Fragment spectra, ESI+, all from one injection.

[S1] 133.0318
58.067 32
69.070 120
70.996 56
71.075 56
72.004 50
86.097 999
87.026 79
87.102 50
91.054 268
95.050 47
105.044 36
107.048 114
Low-mass fragments fit 69.070 C5H9+. Observed at 20 s.

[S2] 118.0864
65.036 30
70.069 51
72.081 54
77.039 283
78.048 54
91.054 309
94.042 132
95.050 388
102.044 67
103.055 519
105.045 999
Composition C5H12NO2+; not identified further. Some main peaks are unassigned, so the spectrum may be mixed. Observed at 20 s.

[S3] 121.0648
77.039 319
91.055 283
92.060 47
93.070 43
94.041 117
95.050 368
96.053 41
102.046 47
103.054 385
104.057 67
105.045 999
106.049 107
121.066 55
Composition C8H9O+; not identified further. Estimated probability 1.00. Observed at 21 s.
Peak assignments: 77.039 = C6H5+ (loss of C2H4O); 91.055 = C7H7+ (loss of CH2O); 93.070 = C7H9+ (loss of CO); 95.050 = C6H7O+ (loss of C2H2); 103.054 = C8H7+ (loss of H2O); 121.066 = precursor

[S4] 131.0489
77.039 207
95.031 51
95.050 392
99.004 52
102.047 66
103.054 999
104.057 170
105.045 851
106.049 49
Composition C9H7O+; not identified further. Observed at 32 s.

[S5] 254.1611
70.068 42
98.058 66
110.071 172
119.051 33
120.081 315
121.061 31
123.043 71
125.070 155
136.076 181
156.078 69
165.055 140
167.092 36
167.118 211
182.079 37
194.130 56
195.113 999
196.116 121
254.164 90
[M+H]+ of C11H19N5O2; a weak lead is Verpacamide A, NC(N)=NCCCC1NC(=O)C2CCCN2C1=O or something close to it. Likely class: Carboxylic acids and derivatives. Estimated probability 0.69. Observed at 26 s.
Chance of each structure for C11H19N5O2 [M+H]+: Verpacamide A, NC(N)=NCCCC1NC(=O)C2CCCN2C1=O: 0.69; other: 0.31
Peak assignments: 110.071 = C5H8N3+; 120.081 = C8H10N+; 125.070 = C6H9N2O+; 136.076 = C8H10NO+; 156.078 = C6H10N3O2+ (loss of C5H10N2); 167.118 = C9H15N2O+ (loss of C2H5N3O); 194.130 = C10H16N3O+ (loss of CH4N2O); 195.113 = C10H15N2O2+ (loss of CH5N3); 254.164 = precursor

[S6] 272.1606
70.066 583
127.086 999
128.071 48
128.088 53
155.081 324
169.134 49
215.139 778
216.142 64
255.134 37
[M+H]+ of C12H21N3O4; a weak lead is Gly-Pro-Val, CC(C)C(NC(=O)C1CCCN1C(=O)CN)C(=O)O or something close to it. Likely class: Polypeptides. Estimated probability 0.66. Observed at 29 s.
Chance of each structure for C12H21N3O4 [M+H]+: Gly-Pro-Val, CC(C)C(NC(=O)C1CCCN1C(=O)CN)C(=O)O: 0.66; other: 0.34
Peak assignments: 70.066 = C4H8N+; 127.086 = C6H11N2O+; 128.071 = C6H10NO2+; 155.081 = C7H11N2O2+; 169.134 = C9H17N2O+; 215.139 = C10H19N2O3+ (loss of C2H3NO)

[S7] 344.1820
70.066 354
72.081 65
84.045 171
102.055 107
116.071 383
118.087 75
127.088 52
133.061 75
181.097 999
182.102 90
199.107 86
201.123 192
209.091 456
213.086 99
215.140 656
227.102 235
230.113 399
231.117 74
[M+H]+ of C15H25N3O6; a weak lead is Glu-Pro-Val, CC(C)C(NC(=O)C1CCCN1C(=O)C(N)CCC(=O)O)C(=O)O or something close to it. Estimated probability 0.53. Observed at 34 s.
Chance of each structure for C15H25N3O6 [M+H]+: Glu-Pro-Val, CC(C)C(NC(=O)C1CCCN1C(=O)C(N)CCC(=O)O)C(=O)O: 0.53; Glu-Val-Pro, CC(C)C(NC(=O)C(N)CCC(=O)O)C(=O)N1CCCC1C(=O)O: 0.04; other: 0.43
Peak assignments: 70.066 = C4H8N+; 72.081 = C4H10N+; 84.045 = C4H6NO+; 102.055 = C4H8NO2+; 116.071 = C5H10NO2+; 118.087 = C5H12NO2+; 133.061 = C4H9N2O3+; 181.097 = C9H13N2O2+; 199.107 = C9H15N2O3+; 201.123 = C9H17N2O3+; 209.091 = C10H13N2O3+; 213.086 = C9H13N2O4+; 215.140 = C10H19N2O3+; 227.102 = C10H15N2O4+; 230.113 = C9H16N3O4+

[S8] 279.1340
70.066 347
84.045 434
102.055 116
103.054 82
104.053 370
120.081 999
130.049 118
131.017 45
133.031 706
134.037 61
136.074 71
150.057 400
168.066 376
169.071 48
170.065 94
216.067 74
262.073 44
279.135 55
[M+H]+ of C14H18N2O4; a weak lead is tyrosyl-proline, NC(Cc1ccc(O)cc1)C(=O)N1CCCC1C(=O)O or something close to it. This scan alone may not settle the call. Estimated probability 0.61. Observed at 28 s.
Chance of each structure for C14H18N2O4 [M+H]+: tyrosyl-proline, NC(Cc1ccc(O)cc1)C(=O)N1CCCC1C(=O)O: 0.48; NC(Cc1ccccc1)C(=O)N1CC(O)CC1C(=O)O: 0.03; other: 0.49
Peak assignments: 70.066 = C4H8N+; 84.045 = C4H6NO+; 102.055 = C4H8NO2+; 103.054 = C8H7+; 120.081 = C8H10N+; 130.049 = C5H8NO3+; 136.074 = C8H10NO+; 168.066 = C8H10NO3+; 216.067 = C12H10NO3+ (loss of C2H9NO); 279.135 = precursor

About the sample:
Source given for the study: food metagenome
Instrument: maXis
Run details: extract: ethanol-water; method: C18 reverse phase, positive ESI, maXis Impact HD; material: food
Project: GFOP - Food - Plate1-26;28
Tags: Food, Global FoodOmics, GFOP, Beverage
Accession: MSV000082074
